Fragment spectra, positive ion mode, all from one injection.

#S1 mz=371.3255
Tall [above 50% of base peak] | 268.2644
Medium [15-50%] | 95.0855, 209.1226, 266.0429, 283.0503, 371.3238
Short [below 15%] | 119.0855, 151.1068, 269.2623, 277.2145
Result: Tentative composition C21H43N2O3+. A better scan would help confirm this. Eluted at 5.5 min.

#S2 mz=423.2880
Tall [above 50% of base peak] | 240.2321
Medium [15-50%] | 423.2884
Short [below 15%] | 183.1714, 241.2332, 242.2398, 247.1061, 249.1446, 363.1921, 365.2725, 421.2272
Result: [M+H]+ of C20H42N2O5S; probably CCCCCCCCCCCC(=O)NCCC[N+](C)(C)CC(O)CS(=O)(=O)[O-] or a near isomer. Estimated probability 0.73. Eluted at 4.7 min.
Peaks:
- m/z 423.2884 C20H43N2O5S+ precursor
- m/z 365.2725 C19H41O4S+
- m/z 249.1446 C10H21N2O5+
- m/z 240.2321 C15H30NO+
Chance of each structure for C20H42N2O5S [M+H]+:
- CCCCCCCCCCCC(=O)NCCC[N+](C)(C)CC(O)CS(=O)(=O)[O-]: 0.73
- other: 0.27

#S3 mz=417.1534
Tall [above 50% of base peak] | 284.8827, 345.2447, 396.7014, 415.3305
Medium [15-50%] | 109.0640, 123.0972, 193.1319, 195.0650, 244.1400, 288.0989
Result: Tentative composition C22H25O8+. The call may need more than this one scan. Much of the strong signal is not assigned to this ion. Eluted at 4.0 min.

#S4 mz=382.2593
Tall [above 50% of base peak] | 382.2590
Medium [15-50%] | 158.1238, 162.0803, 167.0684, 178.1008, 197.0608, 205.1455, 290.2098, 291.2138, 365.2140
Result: Tentative composition C21H36NO5+. Eluted at 3.7 min.

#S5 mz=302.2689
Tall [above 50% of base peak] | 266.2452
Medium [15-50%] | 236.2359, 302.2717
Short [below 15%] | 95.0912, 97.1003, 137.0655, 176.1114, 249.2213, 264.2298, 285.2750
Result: Tentative composition C17H36NO3+. Estimated probability 0.57. Eluted at 4.7 min.
Peaks:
- m/z 302.2717 C17H36NO3+ precursor
- m/z 266.2452 C17H32NO+
- m/z 249.2213 C17H29O+
- m/z 236.2359 C16H30N+
- m/z 97.1003 C7H13+

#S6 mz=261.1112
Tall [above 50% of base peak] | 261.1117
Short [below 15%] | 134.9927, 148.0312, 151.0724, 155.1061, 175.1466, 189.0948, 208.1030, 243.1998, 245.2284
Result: Tentative composition C13H18NaO4+. A better scan would help confirm this. Eluted at 4.1 min.

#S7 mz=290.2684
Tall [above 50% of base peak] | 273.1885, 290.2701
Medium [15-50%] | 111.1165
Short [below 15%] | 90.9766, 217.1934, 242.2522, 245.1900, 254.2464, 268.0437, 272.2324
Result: Tentative composition C16H36NO3+. A better scan would help confirm this. Much of the strong signal is not assigned to this ion. Eluted at 4.9 min.

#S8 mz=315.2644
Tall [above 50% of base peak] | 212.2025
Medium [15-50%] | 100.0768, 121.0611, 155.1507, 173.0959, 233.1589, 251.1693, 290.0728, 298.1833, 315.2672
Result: Composition C17H35N2O3+; not identified further. A better scan would help confirm this. Much of the strong signal is not assigned to this ion. Eluted at 4.2 min.

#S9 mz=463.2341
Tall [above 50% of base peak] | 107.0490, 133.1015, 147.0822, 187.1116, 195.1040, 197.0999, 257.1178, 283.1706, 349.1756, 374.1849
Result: Tentative composition C25H35O8+. A better scan would help confirm this. Much of the strong signal is not assigned to this ion. Eluted at 3.7 min.

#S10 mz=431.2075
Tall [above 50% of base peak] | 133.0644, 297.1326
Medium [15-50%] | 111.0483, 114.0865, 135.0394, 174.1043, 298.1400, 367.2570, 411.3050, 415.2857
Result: Composition C24H31O7+; not identified further. A better scan would help confirm this. Eluted at 5.1 min.

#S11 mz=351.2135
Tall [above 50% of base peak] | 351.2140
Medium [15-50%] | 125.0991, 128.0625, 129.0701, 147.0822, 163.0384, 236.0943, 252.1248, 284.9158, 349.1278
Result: Tentative composition C20H31O5+. A better scan would help confirm this. Much of the strong signal is not assigned to this ion. Eluted at 3.6 min.

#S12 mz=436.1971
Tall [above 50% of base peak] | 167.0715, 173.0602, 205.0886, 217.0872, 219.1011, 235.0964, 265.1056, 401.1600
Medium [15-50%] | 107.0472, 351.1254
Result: Tentative composition C22H30NO8+. Estimated probability 0.85. Eluted at 3.7 min.
Peaks:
- m/z 401.1600 C22H25O7+
- m/z 351.1254 C21H19O5+
- m/z 265.1056 C14H17O5+
- m/z 235.0964 C13H15O4+
- m/z 219.1011 C13H15O3+
- m/z 217.0872 C13H13O3+
- m/z 173.0602 C11H9O2+
- m/z 167.0715 C9H11O3+

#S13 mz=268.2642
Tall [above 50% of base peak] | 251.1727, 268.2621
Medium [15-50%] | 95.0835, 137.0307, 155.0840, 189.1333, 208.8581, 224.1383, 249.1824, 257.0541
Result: Tentative composition C17H34NO+. A better scan would help confirm this. Much of the strong signal is not assigned to this ion. Eluted at 5.4 min.

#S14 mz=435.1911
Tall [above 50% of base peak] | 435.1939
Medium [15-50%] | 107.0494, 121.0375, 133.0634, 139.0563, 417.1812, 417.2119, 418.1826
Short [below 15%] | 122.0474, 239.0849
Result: Precursor loses H2O to 417.1812. Eluted at 3.6 min.

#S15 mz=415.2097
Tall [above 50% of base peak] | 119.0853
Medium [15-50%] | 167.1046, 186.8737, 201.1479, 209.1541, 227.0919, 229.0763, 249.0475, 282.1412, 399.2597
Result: Composition C24H31O6+; not identified further. A better scan would help confirm this. Much of the strong signal is not assigned to this ion. Eluted at 5.4 min.

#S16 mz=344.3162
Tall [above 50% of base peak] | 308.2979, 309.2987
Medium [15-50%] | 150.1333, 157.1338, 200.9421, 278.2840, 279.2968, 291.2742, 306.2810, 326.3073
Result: Tentative composition C20H42NO3+. Much of the strong signal is not assigned to this ion. Eluted at 5.6 min.

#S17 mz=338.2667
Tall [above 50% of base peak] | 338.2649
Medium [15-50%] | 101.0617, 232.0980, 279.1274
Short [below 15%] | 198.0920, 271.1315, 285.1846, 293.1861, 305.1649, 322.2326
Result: Tentative composition C18H37NNaO3+. Another ion of the same compound would help confirm this. Eluted at 5.0 min.

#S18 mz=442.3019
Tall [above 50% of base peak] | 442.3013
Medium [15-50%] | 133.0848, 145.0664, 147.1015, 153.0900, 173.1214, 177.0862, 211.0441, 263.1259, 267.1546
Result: Tentative composition C20H44NO9+. The call may need more than this one scan. Eluted at 3.7 min.

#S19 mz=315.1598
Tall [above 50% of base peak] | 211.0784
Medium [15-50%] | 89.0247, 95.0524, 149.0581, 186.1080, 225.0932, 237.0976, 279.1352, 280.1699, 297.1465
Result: Tentative composition C19H23O4+. Much of the strong signal is not assigned to this ion. Eluted at 3.6 min.

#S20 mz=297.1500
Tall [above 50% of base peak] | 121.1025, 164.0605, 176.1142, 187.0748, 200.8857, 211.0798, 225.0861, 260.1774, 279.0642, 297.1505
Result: Tentative composition C19H21O3+. A better scan would help confirm this. Much of the strong signal is not assigned to this ion. Eluted at 3.5 min.

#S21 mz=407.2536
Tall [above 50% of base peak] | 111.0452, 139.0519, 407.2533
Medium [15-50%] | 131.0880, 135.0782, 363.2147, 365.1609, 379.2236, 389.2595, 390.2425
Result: Precursor loses C2H4 to 379.2236. By mass alone: 111.0452 C6H7O2+. Eluted at 4.7 min.

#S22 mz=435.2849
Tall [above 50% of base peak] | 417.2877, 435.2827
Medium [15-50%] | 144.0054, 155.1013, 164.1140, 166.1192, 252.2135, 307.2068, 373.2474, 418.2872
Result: Tentative composition C24H39N2O5+. A better scan would help confirm this. Eluted at 5.6 min.

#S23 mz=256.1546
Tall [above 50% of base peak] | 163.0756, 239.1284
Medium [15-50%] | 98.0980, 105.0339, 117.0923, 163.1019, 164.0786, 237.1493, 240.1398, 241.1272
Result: Tentative composition C13H22NO4+. A better scan would help confirm this. Estimated probability 0.79. Eluted at 4.3 min.
Peaks:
- m/z 239.1284 C13H19O4+
- m/z 163.0756 C10H11O2+
- m/z 117.0923 C6H13O2+
- m/z 105.0339 C7H5O+

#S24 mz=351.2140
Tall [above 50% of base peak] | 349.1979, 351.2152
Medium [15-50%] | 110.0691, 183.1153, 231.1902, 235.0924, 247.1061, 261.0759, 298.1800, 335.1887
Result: Tentative composition C20H31O5+. A better scan would help confirm this. Much of the strong signal is not assigned to this ion. Eluted at 3.6 min.

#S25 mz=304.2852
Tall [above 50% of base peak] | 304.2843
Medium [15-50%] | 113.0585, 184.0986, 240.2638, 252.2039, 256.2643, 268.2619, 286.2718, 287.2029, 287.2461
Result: Tentative composition C17H38NO3+. Eluted at 5.2 min.

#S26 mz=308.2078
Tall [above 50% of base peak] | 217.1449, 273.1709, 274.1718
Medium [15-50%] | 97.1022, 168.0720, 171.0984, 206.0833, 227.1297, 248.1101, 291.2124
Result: Tentative composition C14H30NO6+. A better scan would help confirm this. Much of the strong signal is not assigned to this ion. Eluted at 4.1 min.

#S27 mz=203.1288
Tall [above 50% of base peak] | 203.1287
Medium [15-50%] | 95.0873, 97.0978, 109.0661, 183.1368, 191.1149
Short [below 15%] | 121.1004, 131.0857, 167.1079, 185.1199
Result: Composition C10H19O4+; not identified further. A better scan would help confirm this. Eluted at 3.6 min.

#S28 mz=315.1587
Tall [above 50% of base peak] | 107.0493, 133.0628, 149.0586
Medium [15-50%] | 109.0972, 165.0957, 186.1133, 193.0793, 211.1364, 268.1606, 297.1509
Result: Ion C19H23O4+, likely [M+H]+ of C19H22O4; structure open. Much of the strong signal is not assigned to this ion. Eluted at 3.8 min.

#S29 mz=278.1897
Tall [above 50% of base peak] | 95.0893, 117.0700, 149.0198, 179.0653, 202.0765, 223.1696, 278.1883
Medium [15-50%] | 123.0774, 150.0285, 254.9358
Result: Composition C20H24N+; not identified further. A better scan would help confirm this. Much of the strong signal is not assigned to this ion. Eluted at 5.6 min.

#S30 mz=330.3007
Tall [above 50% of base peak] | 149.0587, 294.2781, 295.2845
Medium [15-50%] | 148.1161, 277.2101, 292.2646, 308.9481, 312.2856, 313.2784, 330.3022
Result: Tentative composition C19H40NO3+. Much of the strong signal is not assigned to this ion. Eluted at 5.3 min.

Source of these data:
Source: Homo sapiens
MS platform: maXis
Treatment: personal products resumed
Method: C18 positive ESI, maXis Q-TOF
Material: skin swab, Face
Clinical group: healthy
Time: week 9
Project: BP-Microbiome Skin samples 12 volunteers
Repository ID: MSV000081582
